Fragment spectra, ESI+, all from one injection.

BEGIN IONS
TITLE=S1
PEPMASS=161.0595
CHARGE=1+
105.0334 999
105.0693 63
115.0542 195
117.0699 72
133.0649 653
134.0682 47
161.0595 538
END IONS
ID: [M+H-H2O]+ of C10H10O3, probably 3-Benzoylpropionic acid, O=C(O)CCC(=O)c1ccccc1. (p = 0.80). It comes off at 3.1 min.
Structure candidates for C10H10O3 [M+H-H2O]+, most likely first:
  3-Benzoylpropionic acid, O=C(O)CCC(=O)c1ccccc1 80%
  other 20%
Peaks:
  105.0334 C7H5O+ benzoyl
  105.0693 C8H9+
  115.0542 C9H7+
  117.0699 C9H9+
  133.0649 C9H9O+
  161.0595 C10H9O2+ (precursor)

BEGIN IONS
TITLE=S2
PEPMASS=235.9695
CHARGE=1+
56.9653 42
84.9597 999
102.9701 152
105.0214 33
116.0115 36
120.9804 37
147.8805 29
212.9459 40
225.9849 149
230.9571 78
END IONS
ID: Reads as inorganic or metal-containing ion. (p = 0.80). It comes off at 3.2 min.

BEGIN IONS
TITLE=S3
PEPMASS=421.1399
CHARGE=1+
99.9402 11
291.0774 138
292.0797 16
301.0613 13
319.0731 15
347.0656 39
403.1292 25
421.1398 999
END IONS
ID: Losses from the precursor: H2O to 403.1292. Ranked ion formulas (unconfirmed): C18H26N2NaO6S+, score 0.35. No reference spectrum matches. It comes off at 3.2 min.

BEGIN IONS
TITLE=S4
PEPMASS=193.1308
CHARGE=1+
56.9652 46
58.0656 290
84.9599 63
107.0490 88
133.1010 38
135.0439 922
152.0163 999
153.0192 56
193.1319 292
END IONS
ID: Composition C9H18N2NaO+; not identified further. Another ion of the same compound would help confirm this. Some main peaks are unassigned, so the spectrum may be mixed. It comes off at 3.3 min.

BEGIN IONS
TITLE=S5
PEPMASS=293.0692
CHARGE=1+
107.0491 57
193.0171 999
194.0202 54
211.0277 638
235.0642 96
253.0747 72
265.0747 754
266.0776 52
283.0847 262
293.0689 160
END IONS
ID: Reads as metal adduct ion. (p = 0.66). It comes off at 3.3 min.

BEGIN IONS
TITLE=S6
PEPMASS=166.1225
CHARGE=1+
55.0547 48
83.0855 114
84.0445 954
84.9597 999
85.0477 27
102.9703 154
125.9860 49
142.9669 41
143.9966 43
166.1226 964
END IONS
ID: Tentative composition C10H16NO+. It comes off at 3.4 min.

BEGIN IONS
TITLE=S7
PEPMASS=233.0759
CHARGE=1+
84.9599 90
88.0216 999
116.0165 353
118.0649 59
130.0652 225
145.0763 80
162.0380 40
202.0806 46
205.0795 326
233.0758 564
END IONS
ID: By mass alone: 145.0763 C9H9N2+, 130.0652 C9H8N+, 118.0649 C8H8N+. Often a marker: 130.0652 (indole methylene); isomers are possible. Formula: undetermined. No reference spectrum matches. It comes off at 3.4 min.

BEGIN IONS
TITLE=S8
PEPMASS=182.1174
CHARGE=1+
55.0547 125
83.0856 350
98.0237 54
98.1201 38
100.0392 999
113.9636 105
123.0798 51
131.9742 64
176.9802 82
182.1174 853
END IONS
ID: Likely formula C10H15NO2 ([M+H]+, ion C10H16NO2+). (p = 0.89). It comes off at 3.5 min.
Structure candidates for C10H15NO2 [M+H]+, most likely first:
  O=CC=CC(=O)NC1CCCCC1 (in silico) 14%
  other 86%
Peaks:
  55.0547 C4H7+
  83.0856 C6H11+
  98.0237 C4H4NO2+
  100.0392 C4H6NO2+
  123.0798 C8H11O+
  182.1174 C10H16NO2+ (precursor)

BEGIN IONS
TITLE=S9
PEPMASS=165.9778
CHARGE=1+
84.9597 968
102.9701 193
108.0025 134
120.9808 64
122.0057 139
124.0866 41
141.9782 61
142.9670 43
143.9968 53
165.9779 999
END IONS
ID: Reads as inorganic or metal-containing ion. (p = 0.80). It comes off at 3.7 min.

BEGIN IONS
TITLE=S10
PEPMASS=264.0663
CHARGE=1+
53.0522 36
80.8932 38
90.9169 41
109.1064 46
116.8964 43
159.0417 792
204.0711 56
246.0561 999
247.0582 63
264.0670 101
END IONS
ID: Losses from the precursor: H2O to 246.0561. Ranked ion formulas (unconfirmed): C11H15NNaO3S+, score 0.11. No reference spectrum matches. It comes off at 3.8 min.

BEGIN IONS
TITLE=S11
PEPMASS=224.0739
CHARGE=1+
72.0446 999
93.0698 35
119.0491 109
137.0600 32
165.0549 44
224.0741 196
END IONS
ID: Tentative composition C11H14NO2S+. (p = 0.68). It comes off at 3.8 min.
Peaks:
  72.0446 C3H6NO+
  119.0491 C8H7O+
  224.0741 C11H14NO2S+ (precursor)

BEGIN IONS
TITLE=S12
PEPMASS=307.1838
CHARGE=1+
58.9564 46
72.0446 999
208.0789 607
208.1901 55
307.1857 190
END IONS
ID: Likely formula C17H26N2OS ([M+H]+, ion C17H27N2OS+). (p = 0.72). It comes off at 3.8 min.
Structure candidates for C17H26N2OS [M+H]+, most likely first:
  CN(CCNC(=O)C(S)Cc1ccccc1)C1CCCC1 16%
  CCC1CCc2c(sc(N)c2C(=O)NC2CCCCC2)C1 5%
  other 79%
Peaks:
  72.0446 C3H6NO+
  208.0789 C11H14NOS+
  307.1857 C17H27N2OS+ (precursor)

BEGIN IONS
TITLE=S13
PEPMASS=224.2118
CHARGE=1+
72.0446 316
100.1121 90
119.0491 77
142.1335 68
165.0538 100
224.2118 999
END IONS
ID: By mass alone: 142.1335 C7H16N3+, 100.1121 C6H14N+. Formula: undetermined. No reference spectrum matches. It comes off at 3.8 min.

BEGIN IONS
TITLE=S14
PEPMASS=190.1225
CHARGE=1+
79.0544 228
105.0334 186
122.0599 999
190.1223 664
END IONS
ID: Tentatively N-cyclopentylbenzamide, O=C(NC1CCCC1)c1ccccc1 (C12H15NO, [M+H]+). Class: Benzene and substituted derivatives. (p = 0.66). It comes off at 4.1 min.
Structure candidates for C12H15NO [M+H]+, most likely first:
  N-cyclopentylbenzamide, O=C(NC1CCCC1)c1ccccc1 66%
  other 34%
Peaks:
  79.0544 C6H7+
  105.0334 C7H5O+
  122.0599 C7H8NO+
  190.1223 C12H16NO+ (precursor)

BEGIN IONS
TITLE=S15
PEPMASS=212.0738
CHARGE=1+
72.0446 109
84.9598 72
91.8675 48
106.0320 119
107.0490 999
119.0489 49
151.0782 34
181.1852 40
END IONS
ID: Likely formula C10H13NO2S ([M+H]+, ion C10H14NO2S+). (p = 0.82). It comes off at 4.2 min.
Peaks:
  72.0446 C3H6NO+
  106.0320 C3H8NOS+
  107.0490 C7H7O+
  119.0489 C8H7O+

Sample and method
Organism or sample type: Marinobacter
Acquired on: Q Exactive
Preparation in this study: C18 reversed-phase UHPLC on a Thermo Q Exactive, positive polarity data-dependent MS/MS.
Data set: Bacterial inhibitory zone exp 20190118
Keywords: bacteria
